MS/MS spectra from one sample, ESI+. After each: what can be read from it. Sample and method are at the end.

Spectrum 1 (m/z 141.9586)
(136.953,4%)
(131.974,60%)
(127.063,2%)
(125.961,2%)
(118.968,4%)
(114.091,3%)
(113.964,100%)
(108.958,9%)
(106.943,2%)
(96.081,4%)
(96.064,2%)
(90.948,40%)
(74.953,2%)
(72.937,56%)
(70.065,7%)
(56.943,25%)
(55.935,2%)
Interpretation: Reads as inorganic or metal-containing ion. Retention 2.0 min.

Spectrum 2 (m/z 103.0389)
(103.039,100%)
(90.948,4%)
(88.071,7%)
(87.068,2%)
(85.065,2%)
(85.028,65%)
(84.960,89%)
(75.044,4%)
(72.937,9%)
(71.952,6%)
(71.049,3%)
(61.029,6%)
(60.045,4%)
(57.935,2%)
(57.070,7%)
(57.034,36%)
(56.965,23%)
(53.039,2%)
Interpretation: Likely formula C4H6O3 ([M+H]+, ion C4H7O3+). Retention 2.0 min.

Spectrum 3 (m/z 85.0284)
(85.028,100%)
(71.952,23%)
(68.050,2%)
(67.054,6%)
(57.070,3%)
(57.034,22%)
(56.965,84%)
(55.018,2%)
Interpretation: Composition C4H5O2+; not identified further. Possibly formed in the source. Retention 2.0 min.

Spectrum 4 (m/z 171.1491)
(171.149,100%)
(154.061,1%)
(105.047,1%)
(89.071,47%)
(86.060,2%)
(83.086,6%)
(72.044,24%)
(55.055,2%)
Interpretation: Likely formula C9H18N2O ([M+H]+, ion C9H19N2O+). Retention 2.0 min.
Chance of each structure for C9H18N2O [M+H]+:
  0.28 3-Cyclohexyl-1,1-dimethylurea, CN(C)C(=O)NC1CCCCC1
  0.72 something else
Fragment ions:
  55.055: C4H7+ loss of C5H12N2O
  72.044: C3H6NO+ loss of C6H13N
  83.086: C6H11+ loss of C3H8N2O
  89.071: C3H9N2O+ loss of C6H10
  171.149: precursor

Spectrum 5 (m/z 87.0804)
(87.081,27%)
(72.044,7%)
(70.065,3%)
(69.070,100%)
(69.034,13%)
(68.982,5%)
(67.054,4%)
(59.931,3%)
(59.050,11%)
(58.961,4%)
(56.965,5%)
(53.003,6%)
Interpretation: Likely formula C5H10O ([M+H]+, ion C5H11O+). Retention 2.0 min.
Chance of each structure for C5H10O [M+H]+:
  0.20 Pentanal, CCCCC=O
  0.06 Cyclopentanol, OC1CCCC1
  0.05 1-Penten-3-ol, C=CC(O)CC
  0.05 Tetrahydropyran, C1CCOCC1
  0.64 something else
Fragment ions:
  59.050: C3H7O+ loss of C2H4
  69.070: C5H9+ loss of H2O
  87.081: precursor

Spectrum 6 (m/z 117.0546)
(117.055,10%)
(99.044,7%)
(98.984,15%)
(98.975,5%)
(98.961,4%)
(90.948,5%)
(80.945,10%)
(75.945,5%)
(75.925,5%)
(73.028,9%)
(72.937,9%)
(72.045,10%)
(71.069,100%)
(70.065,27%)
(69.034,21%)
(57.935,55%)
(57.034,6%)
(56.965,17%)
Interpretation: Low-mass fragments fit 99.044 C5H7O2+, 73.028 C3H5O2+, 72.045 C3H6NO+, 69.034 C4H5O+, 57.034 C3H5O+. Formula: undetermined. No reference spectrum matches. Retention 2.0 min.

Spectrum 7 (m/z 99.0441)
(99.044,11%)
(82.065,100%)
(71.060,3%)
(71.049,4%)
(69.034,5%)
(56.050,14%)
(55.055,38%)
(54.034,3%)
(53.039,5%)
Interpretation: Best ion formula, uncertain: C5H7O2+. Retention 2.0 min.

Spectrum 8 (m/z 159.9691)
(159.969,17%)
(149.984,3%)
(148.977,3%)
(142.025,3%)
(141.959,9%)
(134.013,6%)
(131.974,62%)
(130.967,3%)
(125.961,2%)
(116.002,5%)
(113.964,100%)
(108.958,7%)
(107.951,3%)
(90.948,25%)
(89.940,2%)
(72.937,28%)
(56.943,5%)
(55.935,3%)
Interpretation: Reads as inorganic or metal-containing ion. Retention 2.0 min.

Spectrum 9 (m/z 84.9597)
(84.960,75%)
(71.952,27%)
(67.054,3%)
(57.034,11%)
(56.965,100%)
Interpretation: Losses from the precursor: CO to 56.965. Formula: undetermined. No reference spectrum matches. Retention 2.0 min.

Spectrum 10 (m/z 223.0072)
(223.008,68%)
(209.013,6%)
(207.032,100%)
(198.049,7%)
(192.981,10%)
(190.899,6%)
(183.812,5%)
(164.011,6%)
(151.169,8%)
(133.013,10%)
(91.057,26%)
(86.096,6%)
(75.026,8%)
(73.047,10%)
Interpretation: Reads as siloxane background ion. Retention 2.0 min.

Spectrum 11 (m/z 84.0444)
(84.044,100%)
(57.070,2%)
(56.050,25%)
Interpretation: Likely formula C4H5NO ([M+H]+, ion C4H6NO+). This scan alone may not settle the call. Retention 2.0 min.
Fragment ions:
  56.050: C3H6N+ loss of CO
  84.044: precursor

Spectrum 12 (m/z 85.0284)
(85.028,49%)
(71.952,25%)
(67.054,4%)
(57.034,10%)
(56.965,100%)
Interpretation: Likely formula C4H4O2 ([M+H]+, ion C4H5O2+). Retention 2.1 min.

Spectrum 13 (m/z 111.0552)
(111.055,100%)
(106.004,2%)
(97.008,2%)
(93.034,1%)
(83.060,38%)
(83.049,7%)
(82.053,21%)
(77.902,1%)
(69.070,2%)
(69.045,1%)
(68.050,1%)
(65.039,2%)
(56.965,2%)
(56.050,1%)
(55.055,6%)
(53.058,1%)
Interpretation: [M+H]+ of C5H6N2O, probably Imidazole-4-acetaldehyde, O=CCc1c[nH]cn1. Class: Azoles. Retention 2.1 min.
Chance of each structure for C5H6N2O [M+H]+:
  0.72 Imidazole-4-acetaldehyde, O=CCc1c[nH]cn1
  0.28 something else
Fragment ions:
  55.055: C4H7+ loss of CN2O
  83.060: C4H7N2+ loss of CO
  111.055: precursor

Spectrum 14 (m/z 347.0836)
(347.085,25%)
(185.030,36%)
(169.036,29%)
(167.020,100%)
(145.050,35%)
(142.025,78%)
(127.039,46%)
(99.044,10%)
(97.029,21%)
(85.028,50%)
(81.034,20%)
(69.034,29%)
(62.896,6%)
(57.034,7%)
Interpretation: Likely formula C11H14N4O9 ([M+H]+, ion C11H15N4O9+). Retention 2.1 min.
Fragment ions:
  57.034: C3H5O+
  69.034: C4H5O+
  81.034: C5H5O+
  85.028: C4H5O2+
  97.029: C5H5O2+
  99.044: C5H7O2+
  127.039: C6H7O3+
  142.025: C4H4N3O3+
  167.020: C5H3N4O3+ loss of C6H12O6
  169.036: C5H5N4O3+ loss of C6H10O6
  185.030: C5H5N4O4+ loss of C6H10O5
  347.085: precursor

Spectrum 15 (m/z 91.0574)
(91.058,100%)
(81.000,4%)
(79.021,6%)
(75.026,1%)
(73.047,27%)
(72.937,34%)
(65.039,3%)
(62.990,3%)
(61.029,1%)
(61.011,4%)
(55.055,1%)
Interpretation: Losses from the precursor: H2O to 73.047. Formula: undetermined. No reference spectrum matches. Retention 2.1 min.

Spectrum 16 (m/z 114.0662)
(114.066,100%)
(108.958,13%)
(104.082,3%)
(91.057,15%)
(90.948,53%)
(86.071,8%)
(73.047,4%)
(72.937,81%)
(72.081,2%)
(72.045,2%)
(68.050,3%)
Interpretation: Composition C4H8N3O+; not identified further. This scan alone may not settle the call. Much of the strong signal is not assigned to this ion. Retention 2.1 min.

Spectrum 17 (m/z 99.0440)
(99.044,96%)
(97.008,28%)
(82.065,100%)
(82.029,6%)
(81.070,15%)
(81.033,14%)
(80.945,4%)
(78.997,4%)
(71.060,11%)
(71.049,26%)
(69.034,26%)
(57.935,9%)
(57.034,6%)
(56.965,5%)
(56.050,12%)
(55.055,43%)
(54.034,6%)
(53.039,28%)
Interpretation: Best ion formula, uncertain: C5H7O2+. Retention 2.2 min.

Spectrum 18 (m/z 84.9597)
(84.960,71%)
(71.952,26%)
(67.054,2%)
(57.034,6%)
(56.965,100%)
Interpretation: Losses from the precursor: CO to 56.965. Formula: undetermined. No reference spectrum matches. Retention 2.2 min.

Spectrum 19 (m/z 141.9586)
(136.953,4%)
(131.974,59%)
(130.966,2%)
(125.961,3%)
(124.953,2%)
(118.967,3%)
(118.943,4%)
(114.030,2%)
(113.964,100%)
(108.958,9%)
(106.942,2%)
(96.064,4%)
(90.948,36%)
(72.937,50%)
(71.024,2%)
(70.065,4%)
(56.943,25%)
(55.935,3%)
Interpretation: Reads as inorganic or metal-containing ion. Retention 2.2 min.

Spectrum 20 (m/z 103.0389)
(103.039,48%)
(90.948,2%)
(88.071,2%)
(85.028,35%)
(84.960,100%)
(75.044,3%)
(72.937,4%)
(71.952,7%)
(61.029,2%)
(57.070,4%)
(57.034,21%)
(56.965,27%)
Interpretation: Likely formula C4H6O3 ([M+H]+, ion C4H7O3+). Much of the strong signal is not assigned to this ion. Retention 2.2 min.

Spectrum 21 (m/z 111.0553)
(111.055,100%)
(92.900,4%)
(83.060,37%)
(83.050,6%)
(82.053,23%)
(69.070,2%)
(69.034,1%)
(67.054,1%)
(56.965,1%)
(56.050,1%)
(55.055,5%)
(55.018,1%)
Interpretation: [M+H]+ of C5H6N2O, probably Imidazole-4-acetaldehyde, O=CCc1c[nH]cn1. Class: Azoles. Retention 2.2 min.
Chance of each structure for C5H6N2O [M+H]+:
  0.73 Imidazole-4-acetaldehyde, O=CCc1c[nH]cn1
  0.27 something else
Fragment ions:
  55.055: C4H7+ loss of CN2O
  83.060: C4H7N2+ loss of CO
  111.055: precursor

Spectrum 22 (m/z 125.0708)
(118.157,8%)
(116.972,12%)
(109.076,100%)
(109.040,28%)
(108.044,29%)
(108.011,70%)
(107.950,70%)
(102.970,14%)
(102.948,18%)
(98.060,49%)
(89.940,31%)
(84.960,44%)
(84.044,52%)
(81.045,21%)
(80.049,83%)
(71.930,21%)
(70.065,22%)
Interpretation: Composition C6H9N2O+; not identified further. Possibly formed in the source. Retention 2.2 min.

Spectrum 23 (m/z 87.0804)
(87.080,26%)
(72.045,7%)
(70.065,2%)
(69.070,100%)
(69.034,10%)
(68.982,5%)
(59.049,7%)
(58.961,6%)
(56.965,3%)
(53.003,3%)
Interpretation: Likely formula C5H10O ([M+H]+, ion C5H11O+). Class: Organooxygen compounds. This scan alone may not settle the call. Retention 2.2 min.
Chance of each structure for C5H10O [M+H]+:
  0.31 Cyclopentanol, OC1CCCC1
  0.05 2-methyl-3-buten-2-ol, C=CC(C)(C)O
  0.64 something else
Fragment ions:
  59.049: C3H7O+ loss of C2H4
  69.070: C5H9+ loss of H2O
  87.080: precursor

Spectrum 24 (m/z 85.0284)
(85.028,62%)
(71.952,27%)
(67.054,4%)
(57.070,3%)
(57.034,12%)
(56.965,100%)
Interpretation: Likely formula C4H4O2 ([M+H]+, ion C4H5O2+). Retention 2.2 min.

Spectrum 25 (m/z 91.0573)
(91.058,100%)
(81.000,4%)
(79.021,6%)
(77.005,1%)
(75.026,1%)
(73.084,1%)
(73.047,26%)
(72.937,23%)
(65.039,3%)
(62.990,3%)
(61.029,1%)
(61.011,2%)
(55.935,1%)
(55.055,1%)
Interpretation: Losses from the precursor: H2O to 73.047. Formula: undetermined. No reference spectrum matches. Retention 2.2 min.

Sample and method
Organism or sample type: Homo sapiens
Material: serum (reference material SRM 971)
Method: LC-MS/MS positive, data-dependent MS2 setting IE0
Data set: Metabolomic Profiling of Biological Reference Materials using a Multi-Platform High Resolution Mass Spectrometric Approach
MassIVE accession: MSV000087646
